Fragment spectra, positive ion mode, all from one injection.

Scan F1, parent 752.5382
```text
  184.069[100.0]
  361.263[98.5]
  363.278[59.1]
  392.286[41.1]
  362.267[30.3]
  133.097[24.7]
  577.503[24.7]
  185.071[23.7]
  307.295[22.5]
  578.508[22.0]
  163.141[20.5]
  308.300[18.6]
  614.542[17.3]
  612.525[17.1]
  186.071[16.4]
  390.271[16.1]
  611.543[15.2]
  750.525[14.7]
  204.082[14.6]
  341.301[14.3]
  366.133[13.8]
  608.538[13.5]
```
Formula: undetermined. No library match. tR 6.4 min.

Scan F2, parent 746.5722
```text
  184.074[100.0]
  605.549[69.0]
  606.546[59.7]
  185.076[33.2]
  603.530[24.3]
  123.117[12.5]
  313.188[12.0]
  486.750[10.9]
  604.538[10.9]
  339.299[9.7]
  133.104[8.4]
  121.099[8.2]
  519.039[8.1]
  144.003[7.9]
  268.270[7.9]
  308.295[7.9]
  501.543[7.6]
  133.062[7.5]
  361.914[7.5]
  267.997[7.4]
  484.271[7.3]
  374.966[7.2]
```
Losses from the precursor: C2H8NO4P to 605.549. Main product ions: 606.546 C38H72NO4+, 605.549 C39H73O4+, 603.530 C39H71O4+. Ion formula probably C41H81NO8P+. tR 3.9 min.

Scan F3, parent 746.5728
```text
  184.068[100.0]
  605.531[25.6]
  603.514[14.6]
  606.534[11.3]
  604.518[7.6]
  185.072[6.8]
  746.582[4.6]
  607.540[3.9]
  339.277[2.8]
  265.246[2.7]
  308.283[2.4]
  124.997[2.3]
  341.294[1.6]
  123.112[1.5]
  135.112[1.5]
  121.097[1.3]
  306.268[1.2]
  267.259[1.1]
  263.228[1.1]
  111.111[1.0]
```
Ion formula probably C41H81NO8P+. Some main peaks are unassigned, so the spectrum may be mixed. tR 2.4 min.

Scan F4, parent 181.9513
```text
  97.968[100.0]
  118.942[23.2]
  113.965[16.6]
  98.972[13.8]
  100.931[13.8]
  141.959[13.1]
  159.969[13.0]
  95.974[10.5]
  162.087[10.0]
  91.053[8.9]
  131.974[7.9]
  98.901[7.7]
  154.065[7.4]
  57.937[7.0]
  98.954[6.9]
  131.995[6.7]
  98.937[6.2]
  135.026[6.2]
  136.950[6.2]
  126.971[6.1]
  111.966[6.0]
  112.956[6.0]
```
Reads as inorganic or metal-containing ion. tR 1.0 min.

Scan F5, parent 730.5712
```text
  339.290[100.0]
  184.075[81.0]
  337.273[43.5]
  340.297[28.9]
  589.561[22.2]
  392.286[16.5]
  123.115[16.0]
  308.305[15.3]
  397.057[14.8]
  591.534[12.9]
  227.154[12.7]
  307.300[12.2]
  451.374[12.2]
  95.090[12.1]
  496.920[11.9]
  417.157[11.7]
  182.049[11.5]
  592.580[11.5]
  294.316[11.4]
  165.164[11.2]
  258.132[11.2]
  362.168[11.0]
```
Peaks explained: 591.534 C38H71O4+, 339.290 C21H39O3+, 337.273 C21H37O3+. Ion formula probably C41H81NO7P+. Likely class: Glycerophospholipids. tR 6.2 min.

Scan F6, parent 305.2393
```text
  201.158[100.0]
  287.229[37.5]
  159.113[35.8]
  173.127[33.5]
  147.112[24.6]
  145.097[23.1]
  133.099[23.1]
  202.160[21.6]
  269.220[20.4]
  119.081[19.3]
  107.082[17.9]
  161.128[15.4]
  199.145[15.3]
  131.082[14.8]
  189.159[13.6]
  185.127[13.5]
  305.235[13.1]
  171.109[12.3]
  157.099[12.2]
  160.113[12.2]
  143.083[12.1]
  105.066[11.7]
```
Losses from the precursor: H2O to 287.229, 2 H2O to 269.220. Formula: undetermined. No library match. tR 6.6 min.

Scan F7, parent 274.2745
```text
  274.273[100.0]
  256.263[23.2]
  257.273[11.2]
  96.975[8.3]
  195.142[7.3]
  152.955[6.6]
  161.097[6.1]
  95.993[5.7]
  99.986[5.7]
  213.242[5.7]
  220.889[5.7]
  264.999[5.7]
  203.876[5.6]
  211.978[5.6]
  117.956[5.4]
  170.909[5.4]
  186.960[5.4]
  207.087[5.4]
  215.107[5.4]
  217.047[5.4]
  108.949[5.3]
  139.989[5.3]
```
Losses from the precursor: H2O to 256.263. Ion formula probably C16H36NO2+. tR 5.9 min.

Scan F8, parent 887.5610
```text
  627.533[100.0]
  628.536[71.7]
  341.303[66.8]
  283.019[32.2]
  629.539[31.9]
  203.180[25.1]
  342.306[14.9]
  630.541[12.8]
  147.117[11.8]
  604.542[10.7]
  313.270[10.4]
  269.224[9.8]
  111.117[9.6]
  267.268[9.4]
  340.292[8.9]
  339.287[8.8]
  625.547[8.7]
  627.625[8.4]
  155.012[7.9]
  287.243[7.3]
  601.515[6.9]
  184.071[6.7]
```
C47H84O13P+; most likely C47H83O13P as [M+H]+. No structure assigned. A better scan would help confirm this. tR 2.2 min.

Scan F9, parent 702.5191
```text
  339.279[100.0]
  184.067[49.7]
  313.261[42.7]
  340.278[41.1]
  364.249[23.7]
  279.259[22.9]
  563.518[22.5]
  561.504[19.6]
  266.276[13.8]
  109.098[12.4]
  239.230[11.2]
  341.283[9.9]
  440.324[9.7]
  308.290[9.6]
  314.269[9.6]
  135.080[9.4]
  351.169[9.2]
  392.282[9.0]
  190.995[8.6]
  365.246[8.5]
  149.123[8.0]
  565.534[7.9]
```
Losses from the precursor: C2H8NO4P to 561.504. Formula: undetermined. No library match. tR 2.4 min.

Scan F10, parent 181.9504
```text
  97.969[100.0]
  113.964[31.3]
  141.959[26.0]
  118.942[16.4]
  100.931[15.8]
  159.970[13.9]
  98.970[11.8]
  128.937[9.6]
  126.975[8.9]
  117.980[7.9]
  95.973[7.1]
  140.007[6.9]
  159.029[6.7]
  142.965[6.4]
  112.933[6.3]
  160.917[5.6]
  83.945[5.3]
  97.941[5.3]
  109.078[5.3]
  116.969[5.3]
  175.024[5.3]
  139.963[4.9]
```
Reads as inorganic or metal-containing ion. tR 4.8 min.

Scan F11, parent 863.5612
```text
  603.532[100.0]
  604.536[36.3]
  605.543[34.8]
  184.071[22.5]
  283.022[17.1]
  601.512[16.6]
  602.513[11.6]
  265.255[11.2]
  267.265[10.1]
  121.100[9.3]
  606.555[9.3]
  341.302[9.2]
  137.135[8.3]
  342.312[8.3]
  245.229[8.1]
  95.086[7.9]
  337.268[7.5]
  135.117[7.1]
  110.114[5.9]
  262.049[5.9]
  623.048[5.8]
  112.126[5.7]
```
Fragment formulas: 603.532 C39H71O4+, 341.302 C21H41O3+, 135.117 C10H15+, 121.100 C9H13+, 95.086 C7H11+. C45H84O13P+; most likely C45H83O13P as [M+H]+. No structure assigned. Likely class: Glycerophospholipids. tR 3.6 min.

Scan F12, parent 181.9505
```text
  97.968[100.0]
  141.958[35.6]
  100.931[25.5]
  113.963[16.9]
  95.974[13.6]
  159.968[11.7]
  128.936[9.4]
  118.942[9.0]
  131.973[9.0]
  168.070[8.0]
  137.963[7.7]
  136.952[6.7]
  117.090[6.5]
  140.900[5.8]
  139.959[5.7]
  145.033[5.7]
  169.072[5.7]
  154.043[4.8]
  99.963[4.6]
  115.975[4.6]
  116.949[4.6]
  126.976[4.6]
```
Reads as inorganic or metal-containing ion. tR 4.8 min.

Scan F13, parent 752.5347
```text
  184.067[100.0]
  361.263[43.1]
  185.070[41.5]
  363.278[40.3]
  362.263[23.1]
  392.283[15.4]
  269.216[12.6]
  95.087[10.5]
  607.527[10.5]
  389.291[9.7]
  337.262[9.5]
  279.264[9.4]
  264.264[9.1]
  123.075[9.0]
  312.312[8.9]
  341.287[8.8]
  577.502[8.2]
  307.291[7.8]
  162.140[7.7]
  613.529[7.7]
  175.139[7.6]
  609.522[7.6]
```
Formula: undetermined. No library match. tR 3.4 min.

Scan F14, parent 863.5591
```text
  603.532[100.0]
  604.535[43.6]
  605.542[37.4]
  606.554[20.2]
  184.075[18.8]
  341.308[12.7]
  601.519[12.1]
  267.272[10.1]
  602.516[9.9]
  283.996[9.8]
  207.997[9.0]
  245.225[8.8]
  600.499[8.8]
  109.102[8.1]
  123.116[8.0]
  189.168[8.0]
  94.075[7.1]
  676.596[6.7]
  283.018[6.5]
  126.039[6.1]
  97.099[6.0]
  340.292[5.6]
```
Fragments: 603.532 C39H71O4+, 601.519 C39H69O4+. Likely the lipid PI 36:2 (C45H83O13P, [M+H]+). tR 3.7 min.

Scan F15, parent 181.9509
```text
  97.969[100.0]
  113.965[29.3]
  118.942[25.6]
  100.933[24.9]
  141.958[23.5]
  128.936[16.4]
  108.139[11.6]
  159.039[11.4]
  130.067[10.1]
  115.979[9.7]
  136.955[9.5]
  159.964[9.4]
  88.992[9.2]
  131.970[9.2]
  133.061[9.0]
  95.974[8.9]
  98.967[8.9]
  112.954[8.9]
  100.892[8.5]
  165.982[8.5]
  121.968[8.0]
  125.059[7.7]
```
Reads as inorganic or metal-containing ion. tR 1.0 min.

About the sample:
MS platform: maXis
Method: aqueous extract, maXis
Run type: blank
Project: Human dataset
Tags: Human, Gastrointestinal tract
